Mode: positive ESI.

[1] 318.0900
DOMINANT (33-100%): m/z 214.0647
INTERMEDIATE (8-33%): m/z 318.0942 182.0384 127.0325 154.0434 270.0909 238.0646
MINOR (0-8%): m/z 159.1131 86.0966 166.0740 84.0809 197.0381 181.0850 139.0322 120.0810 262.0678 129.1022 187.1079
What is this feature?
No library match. Candidate ion formulas, none certain: C15H16N3O3S+ (94% of fragment height). By mass alone: 86.0966 C5H12N+. tR 202 s.

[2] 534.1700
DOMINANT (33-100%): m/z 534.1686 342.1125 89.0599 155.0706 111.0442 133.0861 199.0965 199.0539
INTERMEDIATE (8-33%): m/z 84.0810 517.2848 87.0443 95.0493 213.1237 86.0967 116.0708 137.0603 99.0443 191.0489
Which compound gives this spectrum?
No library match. No confident formula. By mass alone: 155.0706 C8H11O3+, 137.0603 C8H9O2+, 133.0861 C6H13O3+, 116.0708 C5H10NO2+, 111.0442 C6H7O2+, 99.0443 C5H7O2+, 95.0493 C6H7O+, 89.0599 C4H9O2+, 87.0443 C4H7O2+, 86.0967 C5H12N+, 84.0810 C5H10N+. tR 207 s.

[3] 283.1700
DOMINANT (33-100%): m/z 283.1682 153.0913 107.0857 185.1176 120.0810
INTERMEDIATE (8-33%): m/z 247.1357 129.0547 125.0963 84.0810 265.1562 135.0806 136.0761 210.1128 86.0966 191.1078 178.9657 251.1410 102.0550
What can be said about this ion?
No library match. No confident formula. By mass alone: 135.0806 C9H11O+, 125.0963 C8H13O+, 120.0810 C8H10N+, 107.0857 C8H11+, 86.0966 C5H12N+, 84.0810 C5H10N+. tR 234 s.

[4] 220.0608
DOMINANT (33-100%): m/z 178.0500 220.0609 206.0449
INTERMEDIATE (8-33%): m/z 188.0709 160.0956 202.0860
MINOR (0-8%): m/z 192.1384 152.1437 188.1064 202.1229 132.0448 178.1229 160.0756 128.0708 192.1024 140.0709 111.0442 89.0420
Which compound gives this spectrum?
Best ion formula, uncertain: C11H10NO4+. The call may need more than this one scan. (p = 0.84). tR 258 s.
Peaks: 111.0442: C6H7O2+; 132.0448: C8H6NO+ (loss of C3H4O3); 178.0500: C9H8NO3+ (loss of C2H2O); 206.0449: C10H8NO4+ (loss of CH2); 220.0609: C11H10NO4+ precursor

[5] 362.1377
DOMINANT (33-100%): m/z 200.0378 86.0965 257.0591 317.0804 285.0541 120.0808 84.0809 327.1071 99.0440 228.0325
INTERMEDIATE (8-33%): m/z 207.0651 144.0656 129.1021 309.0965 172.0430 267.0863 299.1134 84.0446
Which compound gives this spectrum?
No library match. Candidate ion formulas, none certain: C14H24N3O6S+ (83% of fragment height). Mass differences fit C2H7N to 317.0804. By mass alone: 144.0656 C6H10NO3+, 129.1021 C6H13N2O+, 120.0808 C8H10N+, 99.0440 C5H7O2+, 86.0965 C5H12N+, 84.0809 C5H10N+, 84.0446 C4H6NO+. tR 263 s.

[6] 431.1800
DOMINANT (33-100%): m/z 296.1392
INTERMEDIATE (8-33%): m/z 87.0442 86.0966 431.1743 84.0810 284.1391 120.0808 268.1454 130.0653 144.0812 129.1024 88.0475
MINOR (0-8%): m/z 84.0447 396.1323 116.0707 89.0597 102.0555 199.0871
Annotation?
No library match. No confident formula. By mass alone: 144.0812 C10H10N+, 130.0653 C9H8N+, 129.1024 C6H13N2O+, 120.0808 C8H10N+, 116.0707 C5H10NO2+, 102.0555 C4H8NO2+, 89.0597 C4H9O2+, 87.0442 C4H7O2+, 86.0966 C5H12N+, 84.0810 C5H10N+, 84.0447 C4H6NO+. tR 273 s.

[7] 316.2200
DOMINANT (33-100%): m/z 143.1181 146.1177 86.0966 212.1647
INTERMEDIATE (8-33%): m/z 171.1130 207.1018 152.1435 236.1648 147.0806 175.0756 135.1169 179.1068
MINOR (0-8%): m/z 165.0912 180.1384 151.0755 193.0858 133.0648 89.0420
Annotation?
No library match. No confident formula. By mass alone: 146.1177 C7H16NO2+, 86.0966 C5H12N+. tR 274 s.

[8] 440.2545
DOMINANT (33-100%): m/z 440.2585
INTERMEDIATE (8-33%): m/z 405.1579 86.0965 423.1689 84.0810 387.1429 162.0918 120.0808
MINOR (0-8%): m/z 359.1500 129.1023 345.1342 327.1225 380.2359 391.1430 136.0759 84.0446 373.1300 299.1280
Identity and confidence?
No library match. No confident formula. By mass alone: 136.0759 C8H10NO+, 129.1023 C6H13N2O+, 120.0808 C8H10N+, 86.0965 C5H12N+, 84.0810 C5H10N+, 84.0446 C4H6NO+. tR 288 s.

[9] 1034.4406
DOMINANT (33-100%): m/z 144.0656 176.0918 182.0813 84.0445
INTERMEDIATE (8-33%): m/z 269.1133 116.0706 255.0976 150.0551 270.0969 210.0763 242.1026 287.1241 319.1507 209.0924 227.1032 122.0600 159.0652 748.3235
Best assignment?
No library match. No confident formula. By mass alone: 144.0656 C6H10NO3+, 122.0600 C7H8NO+, 116.0706 C5H10NO2+, 84.0445 C4H6NO+. tR 295 s.

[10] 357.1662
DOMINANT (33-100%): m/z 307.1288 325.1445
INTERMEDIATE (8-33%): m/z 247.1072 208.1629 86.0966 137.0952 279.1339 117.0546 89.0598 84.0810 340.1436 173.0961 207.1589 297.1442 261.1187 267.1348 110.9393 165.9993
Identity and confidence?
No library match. No confident formula. Mass differences fit C2H4O2 to 297.1442. By mass alone: 117.0546 C5H9O3+, 89.0598 C4H9O2+, 86.0966 C5H12N+, 84.0810 C5H10N+. tR 297 s.

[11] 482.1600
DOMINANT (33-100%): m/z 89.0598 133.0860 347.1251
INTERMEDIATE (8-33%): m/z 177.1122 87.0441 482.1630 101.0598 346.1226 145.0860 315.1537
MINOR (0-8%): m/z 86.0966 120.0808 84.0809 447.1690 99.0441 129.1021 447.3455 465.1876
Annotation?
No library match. Candidate ion formulas, none certain: C21H28N3O8S+ (91% of fragment height). By mass alone: 145.0860 C7H13O3+, 133.0860 C6H13O3+, 120.0808 C8H10N+, 101.0598 C5H9O2+, 89.0598 C4H9O2+, 87.0441 C4H7O2+, 86.0966 C5H12N+, 84.0809 C5H10N+. tR 309 s.

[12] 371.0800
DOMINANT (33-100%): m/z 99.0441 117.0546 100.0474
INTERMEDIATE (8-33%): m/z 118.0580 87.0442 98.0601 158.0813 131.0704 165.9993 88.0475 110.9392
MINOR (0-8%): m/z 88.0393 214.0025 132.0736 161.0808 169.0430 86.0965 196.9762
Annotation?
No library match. No confident formula. By mass alone: 158.0813 C7H12NO3+, 131.0704 C6H11O3+, 117.0546 C5H9O3+, 99.0441 C5H7O2+, 98.0601 C5H8NO+, 88.0393 C3H6NO2+, 87.0442 C4H7O2+. tR 310 s.

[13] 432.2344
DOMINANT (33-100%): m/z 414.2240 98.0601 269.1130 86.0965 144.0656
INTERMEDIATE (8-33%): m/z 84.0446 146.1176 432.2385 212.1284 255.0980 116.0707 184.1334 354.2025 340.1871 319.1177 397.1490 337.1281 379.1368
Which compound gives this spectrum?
Best ion formula, uncertain: C19H34N3O8+. (p = 0.57). tR 315 s.
Peaks: 84.0446: C4H6NO+; 86.0965: C5H12N+; 98.0601: C5H8NO+; 116.0707: C5H10NO2+; 144.0656: C6H10NO3+; 146.1176: C7H16NO2+; 184.1334: C10H18NO2+; 212.1284: C11H18NO3+; 255.0980: C11H15N2O5+; 269.1130: C12H17N2O5+; 340.1871: C16H26N3O5+ (loss of C3H8O3); 354.2025: C17H28N3O5+ (loss of C2H6O3); 414.2240: C19H32N3O7+ (loss of H2O); 432.2385: C19H34N3O8+ precursor

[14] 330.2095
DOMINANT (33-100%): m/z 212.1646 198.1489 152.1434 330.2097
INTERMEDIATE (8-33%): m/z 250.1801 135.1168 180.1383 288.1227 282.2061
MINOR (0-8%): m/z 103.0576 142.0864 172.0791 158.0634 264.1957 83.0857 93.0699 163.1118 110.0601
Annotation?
Likely formula C17H31NO3S ([M+H]+, ion C17H32NO3S+). (p = 0.83). tR 326 s.
Peaks: 83.0857: C6H11+; 93.0699: C7H9+; 103.0576: C5H11S+; 110.0601: C6H8NO+; 135.1168: C10H15+; 142.0864: C7H12NO2+; 152.1434: C10H18N+; 158.0634: C7H12NOS+; 163.1118: C11H15O+; 172.0791: C8H14NOS+; 180.1383: C11H18NO+; 198.1489: C11H20NO2+; 212.1646: C12H22NO2+; 250.1801: C15H24NO2+ (loss of C2H8OS); 264.1957: C16H26NO2+ (loss of CH6OS); 282.2061: C16H28NO3+ (loss of CH4S); 330.2097: C17H32NO3S+ precursor

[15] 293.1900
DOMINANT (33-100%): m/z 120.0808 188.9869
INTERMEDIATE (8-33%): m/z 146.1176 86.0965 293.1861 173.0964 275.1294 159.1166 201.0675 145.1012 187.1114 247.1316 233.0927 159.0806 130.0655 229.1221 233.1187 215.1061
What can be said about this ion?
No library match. No confident formula. By mass alone: 159.1166 C12H15+, 146.1176 C7H16NO2+, 145.1012 C11H13+, 86.0965 C5H12N+. tR 328 s.

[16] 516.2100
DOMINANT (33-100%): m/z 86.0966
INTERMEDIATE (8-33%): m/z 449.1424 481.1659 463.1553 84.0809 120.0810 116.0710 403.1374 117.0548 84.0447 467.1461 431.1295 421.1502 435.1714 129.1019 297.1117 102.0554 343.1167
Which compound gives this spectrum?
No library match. No confident formula. By mass alone: 120.0810 C8H10N+, 117.0548 C5H9O3+, 116.0710 C5H10NO2+, 102.0554 C4H8NO2+, 86.0966 C5H12N+, 84.0809 C5H10N+, 84.0447 C4H6NO+. tR 329 s.

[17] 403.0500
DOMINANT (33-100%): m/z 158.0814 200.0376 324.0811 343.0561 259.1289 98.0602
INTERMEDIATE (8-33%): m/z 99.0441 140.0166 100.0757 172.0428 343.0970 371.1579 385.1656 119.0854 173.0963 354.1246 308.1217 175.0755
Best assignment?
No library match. No confident formula. By mass alone: 158.0814 C7H12NO3+, 119.0854 C9H11+, 100.0757 C5H10NO+, 99.0441 C5H7O2+, 98.0602 C5H8NO+. tR 365 s.

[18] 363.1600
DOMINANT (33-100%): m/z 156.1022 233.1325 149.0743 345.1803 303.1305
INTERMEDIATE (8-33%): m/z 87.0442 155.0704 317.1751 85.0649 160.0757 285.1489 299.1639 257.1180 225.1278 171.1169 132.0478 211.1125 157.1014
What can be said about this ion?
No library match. No confident formula. By mass alone: 171.1169 C13H15+, 157.1014 C12H13+, 156.1022 C8H14NO2+, 155.0704 C8H11O3+, 87.0442 C4H7O2+, 85.0649 C5H9O+. tR 373 s.

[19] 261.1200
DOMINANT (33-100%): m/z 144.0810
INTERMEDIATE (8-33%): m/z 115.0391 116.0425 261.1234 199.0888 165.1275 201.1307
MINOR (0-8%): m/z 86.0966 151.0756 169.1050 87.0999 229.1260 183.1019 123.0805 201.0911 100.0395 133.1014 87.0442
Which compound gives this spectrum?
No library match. No confident formula. By mass alone: 165.1275 C11H17O+, 115.0391 C5H7O3+, 86.0966 C5H12N+. tR 375 s.

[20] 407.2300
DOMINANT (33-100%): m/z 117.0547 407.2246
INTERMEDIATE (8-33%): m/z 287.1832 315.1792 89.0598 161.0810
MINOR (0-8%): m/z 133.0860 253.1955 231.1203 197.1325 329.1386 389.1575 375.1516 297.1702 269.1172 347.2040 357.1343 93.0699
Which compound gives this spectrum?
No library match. No confident formula. By mass alone: 161.0810 C7H13O4+, 133.0860 C6H13O3+, 117.0547 C5H9O3+, 89.0598 C4H9O2+. tR 378 s.

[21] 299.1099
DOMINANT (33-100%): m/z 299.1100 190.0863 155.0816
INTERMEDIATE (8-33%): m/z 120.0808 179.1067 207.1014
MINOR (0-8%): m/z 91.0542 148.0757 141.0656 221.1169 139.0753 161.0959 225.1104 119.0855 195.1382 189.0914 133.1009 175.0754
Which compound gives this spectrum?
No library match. No confident formula. Mass differences fit C2H2O3 to 225.1104. By mass alone: 155.0816 C7H11N2O2+, 141.0656 C6H9N2O2+, 133.1009 C10H13+, 120.0808 C8H10N+, 119.0855 C9H11+, 91.0542 C7H7+. tR 382 s.

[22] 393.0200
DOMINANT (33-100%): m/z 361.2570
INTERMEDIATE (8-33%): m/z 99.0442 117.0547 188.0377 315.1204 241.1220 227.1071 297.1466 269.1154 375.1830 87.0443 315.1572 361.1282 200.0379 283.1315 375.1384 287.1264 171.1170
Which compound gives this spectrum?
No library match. No confident formula. By mass alone: 171.1170 C13H15+, 117.0547 C5H9O3+, 99.0442 C5H7O2+, 87.0443 C4H7O2+. tR 387 s.

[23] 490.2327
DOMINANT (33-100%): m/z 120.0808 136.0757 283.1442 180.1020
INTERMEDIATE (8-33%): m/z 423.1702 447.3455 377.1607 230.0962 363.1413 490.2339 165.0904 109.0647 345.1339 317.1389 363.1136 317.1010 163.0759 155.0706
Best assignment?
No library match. No confident formula. By mass alone: 155.0706 C8H11O3+, 136.0757 C8H10NO+, 120.0808 C8H10N+, 109.0647 C7H9O+. tR 389 s.

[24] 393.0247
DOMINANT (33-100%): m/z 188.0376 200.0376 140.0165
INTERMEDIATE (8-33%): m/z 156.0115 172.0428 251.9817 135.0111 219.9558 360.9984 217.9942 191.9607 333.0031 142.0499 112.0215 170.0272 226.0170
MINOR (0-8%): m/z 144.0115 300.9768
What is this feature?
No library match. No confident formula. Mass differences fit CH4O to 360.9984, C2H4O2 to 333.0031. By mass alone: 142.0499 C6H8NO3+. tR 403 s.

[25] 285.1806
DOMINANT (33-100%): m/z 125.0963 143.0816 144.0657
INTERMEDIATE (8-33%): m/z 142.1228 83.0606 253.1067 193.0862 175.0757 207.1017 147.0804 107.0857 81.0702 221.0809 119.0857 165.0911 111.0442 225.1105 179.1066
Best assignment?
Likely formula C14H24N2O4 ([M+H]+, ion C14H25N2O4+). (p = 0.80). tR 409 s.
Chance of each structure for C14H24N2O4 [M+H]+: CCCCCC=CC(=O)NC(CCC(N)=O)C(=O)OC (in silico) 10%; none of these 90%
Peaks: 81.0702: C6H9+; 83.0606: C4H7N2+; 107.0857: C8H11+; 111.0442: C6H7O2+; 119.0857: C9H11+; 125.0963: C8H13O+; 142.1228: C8H16NO+; 143.0816: C6H11N2O2+; 144.0657: C6H10NO3+; 147.0804: C10H11O+; 165.0911: C10H13O2+; 175.0757: C11H11O2+; 179.1066: C11H15O2+; 193.0862: C11H13O3+ (loss of C3H12N2O); 207.1017: C12H15O3+ (loss of C2H10N2O)

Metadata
Source given for the study: environmental samples
Acquired on: Q Exactive
Run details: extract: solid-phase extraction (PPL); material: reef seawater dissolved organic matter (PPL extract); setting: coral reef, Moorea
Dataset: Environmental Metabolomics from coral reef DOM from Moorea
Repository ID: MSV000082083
